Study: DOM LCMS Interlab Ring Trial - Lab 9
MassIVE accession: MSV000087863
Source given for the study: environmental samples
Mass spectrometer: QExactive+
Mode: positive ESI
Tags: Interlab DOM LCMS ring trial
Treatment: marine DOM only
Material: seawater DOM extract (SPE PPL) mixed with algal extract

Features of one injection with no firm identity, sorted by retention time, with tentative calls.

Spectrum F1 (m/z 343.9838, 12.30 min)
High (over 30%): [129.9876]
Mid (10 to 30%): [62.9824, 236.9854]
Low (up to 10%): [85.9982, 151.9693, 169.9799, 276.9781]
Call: Reads as inorganic or metal-containing ion. Confidence 0.80.

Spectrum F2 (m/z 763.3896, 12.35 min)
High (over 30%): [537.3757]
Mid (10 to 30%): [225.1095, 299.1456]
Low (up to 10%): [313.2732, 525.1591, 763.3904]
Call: Tentatively the lipid SQDG 26:1;O2 (C35H64O14S, [M+Na]+). Confidence 0.51.
Peaks:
225.1095 C10H18NaO4+
763.3904 C35H64NaO14S+ precursor

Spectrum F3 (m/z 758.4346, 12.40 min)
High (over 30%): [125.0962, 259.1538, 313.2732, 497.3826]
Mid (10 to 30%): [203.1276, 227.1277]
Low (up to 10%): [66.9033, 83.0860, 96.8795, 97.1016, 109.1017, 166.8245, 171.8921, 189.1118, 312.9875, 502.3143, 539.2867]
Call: Low-mass fragments fit 125.0962 C8H13O+, 109.1017 C8H13+, 97.1016 C7H13+, 83.0860 C6H11+.

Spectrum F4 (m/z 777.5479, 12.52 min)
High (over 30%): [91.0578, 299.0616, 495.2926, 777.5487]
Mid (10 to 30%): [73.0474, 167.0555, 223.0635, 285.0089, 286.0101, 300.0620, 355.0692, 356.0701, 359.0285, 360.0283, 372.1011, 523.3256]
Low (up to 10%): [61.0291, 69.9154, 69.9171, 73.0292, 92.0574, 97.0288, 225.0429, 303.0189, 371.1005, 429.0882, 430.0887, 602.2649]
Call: Reads as siloxane background ion. Confidence 0.95.

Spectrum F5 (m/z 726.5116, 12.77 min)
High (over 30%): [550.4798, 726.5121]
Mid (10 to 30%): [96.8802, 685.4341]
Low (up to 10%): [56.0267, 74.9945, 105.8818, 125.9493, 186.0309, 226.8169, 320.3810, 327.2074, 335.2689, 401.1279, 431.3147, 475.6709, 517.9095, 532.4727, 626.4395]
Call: Tentative composition C38H73NNaO10+.

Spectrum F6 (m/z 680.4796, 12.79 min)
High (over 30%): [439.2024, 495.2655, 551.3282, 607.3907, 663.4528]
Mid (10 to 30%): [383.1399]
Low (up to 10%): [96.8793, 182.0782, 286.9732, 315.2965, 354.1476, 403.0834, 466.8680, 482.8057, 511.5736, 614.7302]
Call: Composition C42H67NO4P+; not identified further.

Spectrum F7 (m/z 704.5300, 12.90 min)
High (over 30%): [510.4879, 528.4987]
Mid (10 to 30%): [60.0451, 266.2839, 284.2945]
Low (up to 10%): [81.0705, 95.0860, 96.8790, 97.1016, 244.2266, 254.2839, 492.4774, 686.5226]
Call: Tentatively Alpha-Galactouronosylceramide II, CCCCCCCCCCCCCCCC(O)C(COC1OC(C(=O)O)C(O)C(O)C1O)NC(=O)C(O)CCCCCCCCCCCC or a related isomer (C38H73NO10, [M+H]+). Likely class: Sphingolipids. Confidence 0.69.
Candidates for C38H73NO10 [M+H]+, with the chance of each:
Alpha-Galactouronosylceramide II, CCCCCCCCCCCCCCCC(O)C(COC1OC(C(=O)O)C(O)C(O)C1O)NC(=O)C(O)CCCCCCCCCCCC, p=0.69
something else, p=0.31
Peaks:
60.0451 C2H6NO+
81.0705 C6H9+
266.2839 C18H36N+
284.2945 C18H38NO+
492.4774 C32H62NO2+
510.4879 C32H64NO3+ (loss of C6H10O7)
528.4987 C32H66NO4+ (loss of C6H8O6)

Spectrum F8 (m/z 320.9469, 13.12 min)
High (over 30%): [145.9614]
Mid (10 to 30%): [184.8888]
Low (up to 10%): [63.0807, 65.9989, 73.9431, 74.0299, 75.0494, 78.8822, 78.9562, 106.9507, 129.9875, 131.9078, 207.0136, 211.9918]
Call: Reads as inorganic or metal-containing ion. Confidence 0.80.

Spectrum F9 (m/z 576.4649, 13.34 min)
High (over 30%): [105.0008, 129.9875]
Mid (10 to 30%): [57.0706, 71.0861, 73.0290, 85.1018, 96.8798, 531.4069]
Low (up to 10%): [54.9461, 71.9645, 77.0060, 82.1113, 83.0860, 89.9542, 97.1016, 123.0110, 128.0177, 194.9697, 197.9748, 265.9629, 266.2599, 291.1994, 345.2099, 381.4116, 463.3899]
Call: Ion C32H66NO5S+, likely [M+NH4]+ of C32H62O5S; structure open. Likely class: Carboxylic acids and derivatives. Confidence 0.86.
Candidates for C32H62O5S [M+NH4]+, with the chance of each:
CCCCCCCCCCCCCCOC(=O)CCS(=O)CCC(=O)OCCCCCCCCCCCC (in silico), p=0.20
something else, p=0.80
Peaks:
57.0706 C4H9+
71.0861 C5H11+
73.0290 C3H5O2+
77.0060 C2H5OS+
83.0860 C6H11+
85.1018 C6H13+
97.1016 C7H13+
105.0008 C3H5O2S+
123.0110 C3H7O3S+
291.1994 C15H31O3S+

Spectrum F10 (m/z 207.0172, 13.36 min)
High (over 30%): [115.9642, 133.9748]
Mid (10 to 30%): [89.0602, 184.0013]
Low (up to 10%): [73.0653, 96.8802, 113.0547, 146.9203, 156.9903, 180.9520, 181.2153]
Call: Reads as inorganic or metal-containing ion. Confidence 0.80.

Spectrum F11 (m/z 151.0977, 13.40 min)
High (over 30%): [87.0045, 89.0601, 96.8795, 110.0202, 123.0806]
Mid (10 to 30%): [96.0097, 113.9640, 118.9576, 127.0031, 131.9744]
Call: Tentative composition C7H11N4+. A better scan would help confirm this. Much of the strong signal is not assigned to this ion.

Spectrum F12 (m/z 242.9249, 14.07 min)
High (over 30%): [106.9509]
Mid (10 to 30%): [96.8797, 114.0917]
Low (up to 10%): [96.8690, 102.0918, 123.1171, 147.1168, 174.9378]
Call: Reads as salt cluster ion (C3HO4F3Na2K+). Confidence 0.97.

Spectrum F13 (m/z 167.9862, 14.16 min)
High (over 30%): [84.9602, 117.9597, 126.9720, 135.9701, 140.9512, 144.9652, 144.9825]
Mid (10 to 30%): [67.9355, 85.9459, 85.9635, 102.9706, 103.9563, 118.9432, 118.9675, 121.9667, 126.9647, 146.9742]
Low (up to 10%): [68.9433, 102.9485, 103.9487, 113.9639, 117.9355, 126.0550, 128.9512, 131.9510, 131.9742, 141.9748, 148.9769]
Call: Reads as inorganic or metal-containing ion. Confidence 0.80.

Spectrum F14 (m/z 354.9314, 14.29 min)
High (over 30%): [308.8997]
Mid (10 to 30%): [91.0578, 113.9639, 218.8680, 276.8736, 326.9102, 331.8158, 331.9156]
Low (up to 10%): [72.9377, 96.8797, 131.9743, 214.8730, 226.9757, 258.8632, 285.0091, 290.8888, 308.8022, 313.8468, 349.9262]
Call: Reads as inorganic or metal-containing ion. Confidence 0.80.

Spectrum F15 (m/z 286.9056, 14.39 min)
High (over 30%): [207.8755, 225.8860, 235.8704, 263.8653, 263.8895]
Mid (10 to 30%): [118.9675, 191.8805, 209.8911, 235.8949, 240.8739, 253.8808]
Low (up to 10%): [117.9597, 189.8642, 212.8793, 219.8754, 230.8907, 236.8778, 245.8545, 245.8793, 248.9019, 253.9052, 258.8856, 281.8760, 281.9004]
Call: Reads as inorganic or metal-containing ion. Confidence 0.65.

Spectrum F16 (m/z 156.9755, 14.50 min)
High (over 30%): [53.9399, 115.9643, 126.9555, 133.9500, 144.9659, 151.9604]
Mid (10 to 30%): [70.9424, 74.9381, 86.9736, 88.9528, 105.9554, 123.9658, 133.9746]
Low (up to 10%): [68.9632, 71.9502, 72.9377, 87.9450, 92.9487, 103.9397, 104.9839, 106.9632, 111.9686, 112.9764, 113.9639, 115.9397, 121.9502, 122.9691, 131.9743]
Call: Reads as inorganic or metal-containing ion. Confidence 0.80.

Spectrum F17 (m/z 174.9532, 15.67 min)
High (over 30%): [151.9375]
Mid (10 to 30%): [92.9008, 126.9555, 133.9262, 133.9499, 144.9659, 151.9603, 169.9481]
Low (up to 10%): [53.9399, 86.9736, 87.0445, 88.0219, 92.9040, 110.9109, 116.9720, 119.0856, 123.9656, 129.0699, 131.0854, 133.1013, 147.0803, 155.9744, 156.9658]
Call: Reads as inorganic or metal-containing ion. Confidence 0.80.
